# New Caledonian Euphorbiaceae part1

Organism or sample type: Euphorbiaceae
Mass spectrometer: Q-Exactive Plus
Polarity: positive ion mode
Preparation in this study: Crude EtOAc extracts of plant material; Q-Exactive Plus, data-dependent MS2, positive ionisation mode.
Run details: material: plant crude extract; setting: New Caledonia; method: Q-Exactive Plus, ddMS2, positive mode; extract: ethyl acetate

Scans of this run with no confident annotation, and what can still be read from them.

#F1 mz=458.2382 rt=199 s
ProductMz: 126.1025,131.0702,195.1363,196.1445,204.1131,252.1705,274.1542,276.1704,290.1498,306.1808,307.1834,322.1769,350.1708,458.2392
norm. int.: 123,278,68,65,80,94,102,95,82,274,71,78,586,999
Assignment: Small ions: 131.0702 C6H11O3+. No confident formula. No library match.

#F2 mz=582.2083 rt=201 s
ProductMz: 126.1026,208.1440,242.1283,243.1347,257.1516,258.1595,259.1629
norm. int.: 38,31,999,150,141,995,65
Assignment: No confident formula. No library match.

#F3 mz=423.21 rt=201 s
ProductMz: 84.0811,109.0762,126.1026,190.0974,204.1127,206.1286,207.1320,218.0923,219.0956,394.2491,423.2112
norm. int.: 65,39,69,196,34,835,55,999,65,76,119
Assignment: Small ions: 84.0811 C5H10N+. No confident formula. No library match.

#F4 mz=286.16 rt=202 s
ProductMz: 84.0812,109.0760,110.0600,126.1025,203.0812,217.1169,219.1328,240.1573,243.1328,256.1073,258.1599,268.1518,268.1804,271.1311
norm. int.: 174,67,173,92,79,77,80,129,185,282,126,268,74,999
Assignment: Small ions: 110.0600 C6H8NO+, 109.0760 C6H9N2+, 84.0812 C5H10N+. Commonly read as 84.0812 (lysine or pipecolate immonium), though other structures fit. No confident formula. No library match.

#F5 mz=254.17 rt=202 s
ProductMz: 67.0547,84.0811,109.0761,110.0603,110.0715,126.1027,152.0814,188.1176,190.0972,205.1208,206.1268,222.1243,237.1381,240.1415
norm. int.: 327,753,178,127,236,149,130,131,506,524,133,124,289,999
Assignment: Small ions: 110.0715 C5H8N3+, 109.0761 C6H9N2+, 84.0811 C5H10N+, 67.0547 C5H7+. Commonly read as 110.0715 (histidine immonium), 84.0811 (lysine or pipecolate immonium), though other structures fit. No confident formula. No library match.

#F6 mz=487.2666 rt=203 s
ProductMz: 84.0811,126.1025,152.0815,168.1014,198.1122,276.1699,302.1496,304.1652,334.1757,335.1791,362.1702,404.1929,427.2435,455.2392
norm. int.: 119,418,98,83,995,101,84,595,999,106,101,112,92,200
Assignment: Small ions: 152.0815 C7H10N3O+, 84.0811 C5H10N+. No confident formula. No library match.

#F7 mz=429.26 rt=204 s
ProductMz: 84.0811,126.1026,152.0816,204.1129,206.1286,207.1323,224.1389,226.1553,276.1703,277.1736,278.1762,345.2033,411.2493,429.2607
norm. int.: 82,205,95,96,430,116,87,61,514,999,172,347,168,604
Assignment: Small ions: 152.0816 C7H10N3O+, 84.0811 C5H10N+. No confident formula. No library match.

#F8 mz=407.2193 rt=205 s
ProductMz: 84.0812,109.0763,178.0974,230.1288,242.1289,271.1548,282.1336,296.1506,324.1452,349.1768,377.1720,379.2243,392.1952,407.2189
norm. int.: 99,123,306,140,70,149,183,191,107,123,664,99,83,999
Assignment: Small ions: 109.0763 C6H9N2+, 84.0812 C5H10N+. No confident formula. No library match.

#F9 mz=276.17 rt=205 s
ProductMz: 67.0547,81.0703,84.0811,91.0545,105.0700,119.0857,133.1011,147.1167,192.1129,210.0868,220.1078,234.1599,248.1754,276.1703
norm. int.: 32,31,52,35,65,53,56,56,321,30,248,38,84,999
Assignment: Small ions: 147.1167 C11H15+, 133.1011 C10H13+, 119.0857 C9H11+, 105.0700 C8H9+, 91.0545 C7H7+, 84.0811 C5H10N+, 81.0703 C6H9+, 67.0547 C5H7+. Commonly read as 84.0811 (lysine or pipecolate immonium), though other structures fit. No confident formula. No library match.

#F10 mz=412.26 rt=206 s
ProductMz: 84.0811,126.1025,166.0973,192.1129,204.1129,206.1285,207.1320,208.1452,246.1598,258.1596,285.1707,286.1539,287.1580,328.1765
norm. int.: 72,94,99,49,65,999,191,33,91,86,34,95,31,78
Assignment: Small ions: 166.0973 C8H12N3O+, 84.0811 C5H10N+. No confident formula. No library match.

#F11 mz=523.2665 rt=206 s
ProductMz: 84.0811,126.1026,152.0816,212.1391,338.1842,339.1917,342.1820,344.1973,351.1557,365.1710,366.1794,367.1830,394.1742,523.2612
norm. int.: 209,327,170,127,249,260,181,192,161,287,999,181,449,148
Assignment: Small ions: 152.0816 C7H10N3O+, 84.0811 C5H10N+. Commonly read as 84.0811 (lysine or pipecolate immonium), though other structures fit. No confident formula. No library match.

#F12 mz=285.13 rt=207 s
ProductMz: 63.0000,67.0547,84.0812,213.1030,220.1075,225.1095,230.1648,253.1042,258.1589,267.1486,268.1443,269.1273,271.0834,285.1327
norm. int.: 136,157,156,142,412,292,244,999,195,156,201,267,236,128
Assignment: Small ions: 84.0812 C5H10N+, 67.0547 C5H7+. Commonly read as 84.0812 (lysine or pipecolate immonium), though other structures fit. No confident formula. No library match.

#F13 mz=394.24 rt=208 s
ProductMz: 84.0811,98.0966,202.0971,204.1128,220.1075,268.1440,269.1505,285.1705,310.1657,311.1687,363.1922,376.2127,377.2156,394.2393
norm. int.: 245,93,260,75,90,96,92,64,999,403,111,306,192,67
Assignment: Small ions: 98.0966 C6H12N+, 84.0811 C5H10N+. Commonly read as 84.0811 (lysine or pipecolate immonium), though other structures fit. No confident formula. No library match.

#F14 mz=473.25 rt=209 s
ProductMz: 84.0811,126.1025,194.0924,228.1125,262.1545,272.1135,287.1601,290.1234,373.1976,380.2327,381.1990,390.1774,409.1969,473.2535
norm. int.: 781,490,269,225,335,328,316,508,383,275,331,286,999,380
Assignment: Small ions: 84.0811 C5H10N+. Commonly read as 84.0811 (lysine or pipecolate immonium), though other structures fit. No confident formula. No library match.

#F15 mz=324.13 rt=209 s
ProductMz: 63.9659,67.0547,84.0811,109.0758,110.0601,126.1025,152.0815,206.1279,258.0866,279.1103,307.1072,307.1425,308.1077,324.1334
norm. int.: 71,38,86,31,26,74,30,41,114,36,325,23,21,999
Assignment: Small ions: 152.0815 C7H10N3O+, 110.0601 C6H8NO+, 109.0758 C6H9N2+, 84.0811 C5H10N+, 67.0547 C5H7+. Commonly read as 84.0811 (lysine or pipecolate immonium), though other structures fit. No confident formula. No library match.

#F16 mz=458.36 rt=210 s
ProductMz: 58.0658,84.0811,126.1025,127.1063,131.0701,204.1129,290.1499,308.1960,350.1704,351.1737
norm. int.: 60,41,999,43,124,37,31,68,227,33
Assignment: Small ions: 58.0658 C3H8N+. No confident formula. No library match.

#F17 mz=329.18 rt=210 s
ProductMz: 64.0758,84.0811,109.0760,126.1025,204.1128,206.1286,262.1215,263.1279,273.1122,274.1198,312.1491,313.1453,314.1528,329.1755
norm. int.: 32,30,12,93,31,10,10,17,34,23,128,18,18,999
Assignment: Small ions: 109.0760 C6H9N2+, 84.0811 C5H10N+. Commonly read as 84.0811 (lysine or pipecolate immonium), though other structures fit. No confident formula. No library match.

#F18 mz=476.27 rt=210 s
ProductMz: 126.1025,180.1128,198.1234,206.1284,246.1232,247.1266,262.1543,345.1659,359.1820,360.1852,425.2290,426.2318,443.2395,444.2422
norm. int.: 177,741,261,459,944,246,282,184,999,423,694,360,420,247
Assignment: No confident formula. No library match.

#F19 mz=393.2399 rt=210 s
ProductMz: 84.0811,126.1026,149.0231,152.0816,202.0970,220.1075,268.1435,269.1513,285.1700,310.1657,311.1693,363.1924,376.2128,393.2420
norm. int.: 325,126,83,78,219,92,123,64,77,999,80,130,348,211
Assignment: Small ions: 152.0816 C7H10N3O+, 84.0811 C5H10N+. Commonly read as 84.0811 (lysine or pipecolate immonium), though other structures fit. No confident formula. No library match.

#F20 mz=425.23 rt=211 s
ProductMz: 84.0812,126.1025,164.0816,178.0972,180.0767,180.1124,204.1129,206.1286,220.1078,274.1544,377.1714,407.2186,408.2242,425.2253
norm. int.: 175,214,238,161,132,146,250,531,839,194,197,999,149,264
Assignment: Small ions: 84.0812 C5H10N+. Commonly read as 84.0812 (lysine or pipecolate immonium), though other structures fit. No confident formula. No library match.

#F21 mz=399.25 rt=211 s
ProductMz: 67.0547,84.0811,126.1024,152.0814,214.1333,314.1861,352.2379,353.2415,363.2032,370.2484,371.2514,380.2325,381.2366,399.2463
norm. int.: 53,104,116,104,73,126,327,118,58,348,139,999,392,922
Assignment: Small ions: 152.0814 C7H10N3O+, 84.0811 C5H10N+, 67.0547 C5H7+. No confident formula. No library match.

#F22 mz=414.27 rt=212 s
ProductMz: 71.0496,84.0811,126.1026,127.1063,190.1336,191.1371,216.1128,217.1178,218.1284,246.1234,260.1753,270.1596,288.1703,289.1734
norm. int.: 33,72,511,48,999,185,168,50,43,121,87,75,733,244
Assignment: Small ions: 84.0811 C5H10N+. No confident formula. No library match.

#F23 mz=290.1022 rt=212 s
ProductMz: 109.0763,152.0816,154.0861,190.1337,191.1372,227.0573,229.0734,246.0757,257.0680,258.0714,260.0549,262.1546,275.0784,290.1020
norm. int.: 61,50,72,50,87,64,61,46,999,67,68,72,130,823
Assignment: Small ions: 152.0816 C7H10N3O+, 109.0763 C6H9N2+. No confident formula. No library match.

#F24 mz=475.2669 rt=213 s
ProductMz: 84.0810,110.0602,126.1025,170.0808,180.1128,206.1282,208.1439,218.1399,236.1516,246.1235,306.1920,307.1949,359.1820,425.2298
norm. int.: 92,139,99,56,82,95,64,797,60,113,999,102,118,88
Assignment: Small ions: 110.0602 C6H8NO+, 84.0810 C5H10N+. No confident formula. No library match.

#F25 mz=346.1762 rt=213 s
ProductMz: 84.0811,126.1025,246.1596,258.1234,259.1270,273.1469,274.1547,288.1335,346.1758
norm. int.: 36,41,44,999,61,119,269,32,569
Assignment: No confident formula. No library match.

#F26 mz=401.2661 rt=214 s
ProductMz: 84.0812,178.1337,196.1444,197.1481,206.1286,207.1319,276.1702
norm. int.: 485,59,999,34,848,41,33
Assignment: Small ions: 84.0812 C5H10N+. Commonly read as 84.0812 (lysine or pipecolate immonium), though other structures fit. No confident formula. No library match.

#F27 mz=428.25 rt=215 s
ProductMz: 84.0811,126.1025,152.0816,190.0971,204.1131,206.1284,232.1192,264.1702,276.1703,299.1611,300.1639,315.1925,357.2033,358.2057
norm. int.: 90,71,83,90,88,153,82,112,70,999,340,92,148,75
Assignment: Small ions: 152.0816 C7H10N3O+, 84.0811 C5H10N+. No confident formula. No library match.

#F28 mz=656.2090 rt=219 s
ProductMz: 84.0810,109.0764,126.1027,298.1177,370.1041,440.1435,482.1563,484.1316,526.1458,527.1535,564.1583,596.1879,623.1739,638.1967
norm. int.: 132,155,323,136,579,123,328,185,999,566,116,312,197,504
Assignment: Small ions: 109.0764 C6H9N2+, 84.0810 C5H10N+. No confident formula. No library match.

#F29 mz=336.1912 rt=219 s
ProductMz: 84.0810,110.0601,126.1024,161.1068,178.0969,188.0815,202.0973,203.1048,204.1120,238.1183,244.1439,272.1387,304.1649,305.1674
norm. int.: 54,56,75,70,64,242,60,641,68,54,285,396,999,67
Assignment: Small ions: 161.1068 C10H13N2+, 110.0601 C6H8NO+, 84.0810 C5H10N+. No confident formula. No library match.
